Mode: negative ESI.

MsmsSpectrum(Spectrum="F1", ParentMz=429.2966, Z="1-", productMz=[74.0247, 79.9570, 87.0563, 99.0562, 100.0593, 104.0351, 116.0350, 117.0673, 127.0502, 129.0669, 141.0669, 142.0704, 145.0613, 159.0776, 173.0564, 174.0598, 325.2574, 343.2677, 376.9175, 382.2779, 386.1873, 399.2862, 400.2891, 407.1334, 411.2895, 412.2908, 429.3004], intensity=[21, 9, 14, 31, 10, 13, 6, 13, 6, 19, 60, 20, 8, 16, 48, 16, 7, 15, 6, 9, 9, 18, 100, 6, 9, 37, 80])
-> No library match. Formula: undetermined. Precursor loses CH2O to 399.2862. Observed at 5.8 min. CE 30.

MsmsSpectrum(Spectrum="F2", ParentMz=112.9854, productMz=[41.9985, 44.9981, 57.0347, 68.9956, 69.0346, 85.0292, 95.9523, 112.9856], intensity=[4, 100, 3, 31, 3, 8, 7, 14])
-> The ion is C2F3O2-. Much of the strong signal is not assigned to this ion. Observed at 5.8 min. CE 30.

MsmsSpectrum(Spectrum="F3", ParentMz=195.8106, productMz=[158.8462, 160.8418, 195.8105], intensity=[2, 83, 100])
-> Likely inorganic or metal-containing ion. Estimated probability 0.80. Observed at 5.8 min. CE 30.

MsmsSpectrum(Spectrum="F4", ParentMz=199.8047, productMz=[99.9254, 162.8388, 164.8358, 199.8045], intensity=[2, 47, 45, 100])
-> Likely inorganic or metal-containing ion. This scan alone may not settle the call. Estimated probability 0.78. Observed at 5.8 min. CE 30.

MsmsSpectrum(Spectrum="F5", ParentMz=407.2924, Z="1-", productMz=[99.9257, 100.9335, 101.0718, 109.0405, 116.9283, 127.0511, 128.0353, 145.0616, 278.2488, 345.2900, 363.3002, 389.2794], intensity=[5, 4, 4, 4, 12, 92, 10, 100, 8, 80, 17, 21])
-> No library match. Formula: undetermined. Observed at 5.8 min. CE 30.

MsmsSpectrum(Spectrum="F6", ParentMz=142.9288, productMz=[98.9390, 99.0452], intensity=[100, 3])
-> Likely inorganic or metal-containing ion. Estimated probability 0.80. Observed at 5.8 min. CE 30.

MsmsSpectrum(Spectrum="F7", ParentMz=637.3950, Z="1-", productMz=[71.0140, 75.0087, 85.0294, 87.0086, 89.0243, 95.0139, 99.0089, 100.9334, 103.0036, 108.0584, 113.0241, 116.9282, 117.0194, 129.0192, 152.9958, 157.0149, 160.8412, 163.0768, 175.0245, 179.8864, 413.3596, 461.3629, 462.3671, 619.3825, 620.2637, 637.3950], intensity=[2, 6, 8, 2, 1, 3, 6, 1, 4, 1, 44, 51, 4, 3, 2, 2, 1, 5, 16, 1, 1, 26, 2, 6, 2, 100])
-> The ion is C35H57O10-. Estimated probability 1.00. Observed at 5.8 min. CE 30.
Fragment ions: 71.0140: C3H3O2-; 75.0087: C2H3O3-; 85.0294: C4H5O2-; 87.0086: C3H3O3-; 95.0139: C5H3O2-; 99.0089: C4H3O3-; 103.0036: C3H3O4-; 113.0241: C5H5O3-; 117.0194: C4H5O4-; 129.0192: C5H5O4-; 157.0149: C6H5O5-; 163.0768: C10H11O2-; 175.0245: C6H7O6-; 461.3629: C29H49O4-; 619.3825: C35H55O9- (loss of H2O); 637.3950: C35H57O10- (precursor)

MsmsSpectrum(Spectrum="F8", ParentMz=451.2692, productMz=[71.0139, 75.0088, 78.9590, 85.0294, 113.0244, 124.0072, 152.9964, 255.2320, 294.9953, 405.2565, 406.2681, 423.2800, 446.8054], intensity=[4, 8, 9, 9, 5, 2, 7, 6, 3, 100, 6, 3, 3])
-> The ion is C25H39O7-. Another ion of the same compound would help confirm this. Much of the strong signal is not assigned to this ion. Observed at 5.8 min. CE 30.

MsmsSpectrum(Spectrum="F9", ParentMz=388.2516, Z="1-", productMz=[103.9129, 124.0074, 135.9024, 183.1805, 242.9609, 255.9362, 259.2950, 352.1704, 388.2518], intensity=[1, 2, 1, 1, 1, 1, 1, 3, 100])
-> Best ion formula, uncertain: C20H38NO4S-. This scan alone may not settle the call. Observed at 5.8 min. CE 30.

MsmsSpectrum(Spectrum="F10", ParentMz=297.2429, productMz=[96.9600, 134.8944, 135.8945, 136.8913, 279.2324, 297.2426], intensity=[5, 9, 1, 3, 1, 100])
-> Likely formula C18H34O3 ([M-H]-, ion C18H33O3-). The spectrum may be mixed. Observed at 5.8 min. CE 30.

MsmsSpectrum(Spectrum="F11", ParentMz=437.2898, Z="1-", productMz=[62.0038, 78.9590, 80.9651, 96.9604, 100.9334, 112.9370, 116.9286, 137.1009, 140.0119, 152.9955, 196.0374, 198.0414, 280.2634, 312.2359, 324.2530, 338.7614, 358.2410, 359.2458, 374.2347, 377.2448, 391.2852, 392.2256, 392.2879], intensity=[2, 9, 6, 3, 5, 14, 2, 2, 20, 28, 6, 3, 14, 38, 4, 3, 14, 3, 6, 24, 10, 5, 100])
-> Best ion formula, uncertain: C25H41O6-. Much of the strong signal is not assigned to this ion. Observed at 5.8 min. CE 30.

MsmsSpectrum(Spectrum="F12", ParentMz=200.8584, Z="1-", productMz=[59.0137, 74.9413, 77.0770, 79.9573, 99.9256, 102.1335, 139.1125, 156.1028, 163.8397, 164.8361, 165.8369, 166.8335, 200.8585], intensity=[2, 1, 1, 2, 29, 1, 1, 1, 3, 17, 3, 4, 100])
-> Likely inorganic or metal-containing ion. Estimated probability 0.80. Observed at 5.8 min. CE 30.

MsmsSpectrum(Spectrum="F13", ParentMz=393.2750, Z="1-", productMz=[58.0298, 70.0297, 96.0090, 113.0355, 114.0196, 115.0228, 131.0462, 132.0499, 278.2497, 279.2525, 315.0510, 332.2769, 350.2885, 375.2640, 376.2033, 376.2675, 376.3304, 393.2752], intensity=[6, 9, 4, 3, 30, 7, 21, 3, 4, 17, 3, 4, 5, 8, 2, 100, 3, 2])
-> Likely formula C22H38N2O4 ([M-H]-, ion C22H37N2O4-). Much of the strong signal is not assigned to this ion. Observed at 5.8 min. CE 30.

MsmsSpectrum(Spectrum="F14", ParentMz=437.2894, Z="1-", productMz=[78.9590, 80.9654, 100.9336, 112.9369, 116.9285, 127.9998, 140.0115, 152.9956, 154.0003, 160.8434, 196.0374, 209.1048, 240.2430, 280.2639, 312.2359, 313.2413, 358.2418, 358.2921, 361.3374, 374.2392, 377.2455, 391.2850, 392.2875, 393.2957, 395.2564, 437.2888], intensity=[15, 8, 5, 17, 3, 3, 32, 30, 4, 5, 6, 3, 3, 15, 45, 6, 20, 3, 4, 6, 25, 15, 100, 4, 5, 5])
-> Best ion formula, uncertain: C25H41O6-. Much of the strong signal is not assigned to this ion. Observed at 5.8 min. CE 30.

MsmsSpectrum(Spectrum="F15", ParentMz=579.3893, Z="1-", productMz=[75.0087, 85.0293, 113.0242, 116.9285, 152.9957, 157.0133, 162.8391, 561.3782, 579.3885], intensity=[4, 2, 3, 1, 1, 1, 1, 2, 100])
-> Likely formula C33H56O8 ([M-H]-, ion C33H55O8-). Class: Steroids and steroid derivatives. Estimated probability 0.76. Observed at 5.8 min. CE 30.
Fragment ions: 75.0087: C2H3O3-; 85.0293: C4H5O2-; 113.0242: C5H5O3-; 157.0133: C6H5O5-; 561.3782: C33H53O7- (loss of H2O); 579.3885: C33H55O8- (precursor)

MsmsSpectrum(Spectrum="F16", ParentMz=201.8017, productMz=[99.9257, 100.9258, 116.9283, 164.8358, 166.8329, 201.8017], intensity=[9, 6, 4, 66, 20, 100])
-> Likely inorganic or metal-containing ion. Estimated probability 0.80. Observed at 5.8 min. CE 30.

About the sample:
Organism: Mus musculus
Acquired on: Thermo Orbitrap Exploris 120
Dose: 0 mg/kg
Time: 8 weeks
Extract: 80% methanol-water
Material: ileal contents
Treatment: saline control (gavage)
Strain: C57BL/6J
Study: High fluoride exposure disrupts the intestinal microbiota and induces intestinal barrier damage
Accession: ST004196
